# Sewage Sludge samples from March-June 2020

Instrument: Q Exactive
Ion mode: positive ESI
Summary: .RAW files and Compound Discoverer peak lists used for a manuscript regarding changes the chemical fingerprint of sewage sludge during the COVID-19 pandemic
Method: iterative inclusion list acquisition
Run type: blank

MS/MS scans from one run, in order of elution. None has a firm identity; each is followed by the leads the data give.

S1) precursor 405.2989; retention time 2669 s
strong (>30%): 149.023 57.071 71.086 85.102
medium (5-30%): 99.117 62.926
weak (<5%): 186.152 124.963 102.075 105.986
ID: C25H41O4+; most likely C25H40O4 as [M+H]+. No structure assigned. Likely class: Benzene and substituted derivatives. (p = 0.98).
Peak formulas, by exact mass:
  57.071 = C4H9+
  71.086 = C5H11+
  85.102 = C6H13+
  99.117 = C7H15+
  149.023 = C8H5O3+
Candidates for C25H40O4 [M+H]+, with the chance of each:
  1-O-heptyl 2-O-(8-methylnonyl) benzene-1,2-dicarboxylate, CCCCCCCOC(=O)c1ccccc1C(=O)OCCCCCCCC(C)C, p=20%
  CC(C)CCCCCCCOC(=O)c1ccccc1C(=O)OCCCCC(C)C (in silico), p=10%
  CC(C)CCCCCCOC(=O)c1ccccc1C(=O)OCCCCCC(C)C, p=5%
  CCCCCCCCCCOC(=O)c1ccccc1C(=O)OC(C(C)C)C(C)C, p=4%
  not listed, p=61%

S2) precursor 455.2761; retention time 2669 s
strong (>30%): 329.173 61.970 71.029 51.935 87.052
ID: Tentative composition C26H40NaO5+.

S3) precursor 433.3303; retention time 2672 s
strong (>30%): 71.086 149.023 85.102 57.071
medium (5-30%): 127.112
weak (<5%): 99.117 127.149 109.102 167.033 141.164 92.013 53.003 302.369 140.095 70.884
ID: C27H45O4+; most likely C27H44O4 as [M+H]+. No structure assigned. Likely class: Benzene and substituted derivatives. (p = 0.92).
Peak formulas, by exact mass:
  57.071 = C4H9+
  71.086 = C5H11+
  85.102 = C6H13+
  127.112 = C8H15O+
  149.023 = C8H5O3+
Candidates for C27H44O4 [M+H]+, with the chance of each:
  CC(C)CCCCCCCOC(=O)c1ccccc1C(=O)OCCCCCCC(C)C, p=14%
  2-O-decyl 1-O-nonyl benzene-1,2-dicarboxylate, CCCCCCCCCCOC(=O)c1ccccc1C(=O)OCCCCCCCCC, p=9%
  not listed, p=77%

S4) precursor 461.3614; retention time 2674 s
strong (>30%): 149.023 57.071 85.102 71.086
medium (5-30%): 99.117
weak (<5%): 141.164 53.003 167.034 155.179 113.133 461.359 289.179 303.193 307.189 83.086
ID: Tentatively CC(C)CCCCCCCCOC(=O)c1ccccc1C(=O)OCCCCCCCC(C)C or a related isomer (C29H48O4, [M+H]+). Likely class: Benzene and substituted derivatives. (p = 0.51).
Peak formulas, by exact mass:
  57.071 = C4H9+
  71.086 = C5H11+
  85.102 = C6H13+
  99.117 = C7H15+
  149.023 = C8H5O3+
  461.359 = C29H49O4+ precursor
Candidates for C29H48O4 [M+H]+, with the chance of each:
  CC(C)CCCCCCCCOC(=O)c1ccccc1C(=O)OCCCCCCCC(C)C, p=16%
  1-O-decyl 2-O-undecyl benzene-1,2-dicarboxylate, CCCCCCCCCCCOC(=O)c1ccccc1C(=O)OCCCCCCCCCC, p=8%
  CC(C)CCCCCCCCCCOC(=O)c1ccccc1C(=O)OCCCCCC(C)C, p=5%
  1-O-decyl 2-O-(9-methyldecyl) benzene-1,2-dicarboxylate, CCCCCCCCCCOC(=O)c1ccccc1C(=O)OCCCCCCCCC(C)C, p=4%
  2-O-(8-methylnonyl) 1-O-undecyl benzene-1,2-dicarboxylate, CCCCCCCCCCCOC(=O)c1ccccc1C(=O)OCCCCCCCC(C)C, p=3%
  not listed, p=64%

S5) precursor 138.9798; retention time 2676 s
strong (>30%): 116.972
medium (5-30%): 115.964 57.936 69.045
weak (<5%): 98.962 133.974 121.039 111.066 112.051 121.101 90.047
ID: Reads as inorganic or metal-containing ion. (p = 0.80)

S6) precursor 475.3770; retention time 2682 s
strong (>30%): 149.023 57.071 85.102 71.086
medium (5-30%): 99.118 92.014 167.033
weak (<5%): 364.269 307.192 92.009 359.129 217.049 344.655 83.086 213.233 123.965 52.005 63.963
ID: C30H51O4+; most likely C30H50O4 as [M+H]+. No structure assigned. (p = 0.87).
Peak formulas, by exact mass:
  57.071 = C4H9+
  71.086 = C5H11+
  85.102 = C6H13+
  99.118 = C7H15+
  149.023 = C8H5O3+
  167.033 = C8H7O4+
  307.192 = C18H27O4+
Candidates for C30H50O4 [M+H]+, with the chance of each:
  bis(9-methyldecyl) benzene-1,2-dicarboxylate, CC(C)CCCCCCCCOC(=O)c1ccccc1C(=O)OCCCCCCCCC(C)C, p=15%
  Diundecyl phthalate, CCCCCCCCCCCOC(=O)c1ccccc1C(=O)OCCCCCCCCCCC, p=7%
  bis(3,7,7-trimethyloctyl) benzene-1,2-dicarboxylate, CC(CCCC(C)(C)C)CCOC(=O)c1ccccc1C(=O)OCCC(C)CCCC(C)(C)C, p=5%
  not listed, p=73%

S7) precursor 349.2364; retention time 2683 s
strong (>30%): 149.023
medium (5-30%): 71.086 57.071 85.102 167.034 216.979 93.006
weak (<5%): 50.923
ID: Tentatively 2-O-(8-methylnonyl) 1-O-propyl benzene-1,2-dicarboxylate, CCCOC(=O)c1ccccc1C(=O)OCCCCCCCC(C)C or a related isomer (C21H32O4, [M+H]+). Likely class: Benzene and substituted derivatives. (p = 0.51).
Peak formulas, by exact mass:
  57.071 = C4H9+
  71.086 = C5H11+
  85.102 = C6H13+
  149.023 = C8H5O3+
  167.034 = C8H7O4+

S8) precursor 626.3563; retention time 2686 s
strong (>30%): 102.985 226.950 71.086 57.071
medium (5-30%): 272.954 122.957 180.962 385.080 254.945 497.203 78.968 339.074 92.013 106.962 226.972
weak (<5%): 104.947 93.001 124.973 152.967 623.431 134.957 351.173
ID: Tentative composition C30H60NO6S3+. (p = 0.54).
Peak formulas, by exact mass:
  57.071 = C4H9+
  71.086 = C5H11+
  78.968 = CH3S2+
  102.985 = C3H3O2S+
  106.962 = C2H3OS2+
  122.957 = C2H3O2S2+
  180.962 = C4H5O4S2+
Candidates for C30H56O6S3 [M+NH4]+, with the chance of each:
  CCCCC(CC)COC(=O)CSSC(SCC(=O)OCC(CC)CCCC)C(=O)OCC(CC)CCCC (in silico), p=13%
  not listed, p=87%
